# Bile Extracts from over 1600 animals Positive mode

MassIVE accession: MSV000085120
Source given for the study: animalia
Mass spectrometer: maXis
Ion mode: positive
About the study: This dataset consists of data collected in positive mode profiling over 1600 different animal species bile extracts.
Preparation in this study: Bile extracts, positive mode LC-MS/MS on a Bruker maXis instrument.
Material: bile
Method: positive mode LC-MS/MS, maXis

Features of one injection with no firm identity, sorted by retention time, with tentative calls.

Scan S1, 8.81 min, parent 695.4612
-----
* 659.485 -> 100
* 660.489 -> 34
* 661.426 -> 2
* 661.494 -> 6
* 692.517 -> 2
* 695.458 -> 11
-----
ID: Best ion formula, uncertain: C39H69KNaO6+. This ion alone may not settle the call. Some main peaks are unassigned, so the spectrum may be mixed.

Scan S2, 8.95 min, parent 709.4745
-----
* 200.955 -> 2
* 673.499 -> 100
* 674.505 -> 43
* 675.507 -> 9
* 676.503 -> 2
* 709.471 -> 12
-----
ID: Best ion formula, uncertain: C42H70KO6+. This ion alone may not settle the call. Some main peaks are unassigned, so the spectrum may be mixed.

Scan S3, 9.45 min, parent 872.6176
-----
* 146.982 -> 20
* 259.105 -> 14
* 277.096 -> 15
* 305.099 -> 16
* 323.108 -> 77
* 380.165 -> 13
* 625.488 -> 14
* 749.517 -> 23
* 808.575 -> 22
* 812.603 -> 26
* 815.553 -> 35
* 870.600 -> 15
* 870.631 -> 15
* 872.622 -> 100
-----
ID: Best ion formula, uncertain: C49H87NNaO10+. This ion alone may not settle the call.
Peaks: 872.622: C49H87NNaO10+ precursor | 625.488: C33H69O10+

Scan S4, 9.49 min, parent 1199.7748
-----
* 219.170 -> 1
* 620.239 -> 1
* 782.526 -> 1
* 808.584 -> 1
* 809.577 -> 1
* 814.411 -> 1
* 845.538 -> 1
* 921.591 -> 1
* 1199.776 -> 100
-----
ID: Tentatively Antioxidant 1010, CC(C)(C)c1cc(CCC(=O)OCC(COC(=O)CCc2cc(C(C)(C)C)c(O)c(C(C)(C)C)c2)(COC(=O)CCc2cc(C(C)(C)C)c(O)c(C(C)(C)C)c2)COC(=O)CCc2cc(C(C)(C)C)c(O)c(C(C)(C)C)c2)cc(C(C)(C)C)c1O (C73H108O12, [M+Na]+).
Peaks: 1199.776: C73H108NaO12+ precursor | 219.170: C13H24NaO+

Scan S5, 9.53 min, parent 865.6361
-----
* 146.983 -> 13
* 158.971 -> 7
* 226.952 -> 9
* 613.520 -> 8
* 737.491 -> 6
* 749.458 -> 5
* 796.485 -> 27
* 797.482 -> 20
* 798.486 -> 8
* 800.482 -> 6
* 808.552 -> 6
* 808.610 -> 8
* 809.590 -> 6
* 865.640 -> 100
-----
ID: Best ion formula, uncertain: C49H90N2O8P+. This ion alone may not settle the call.
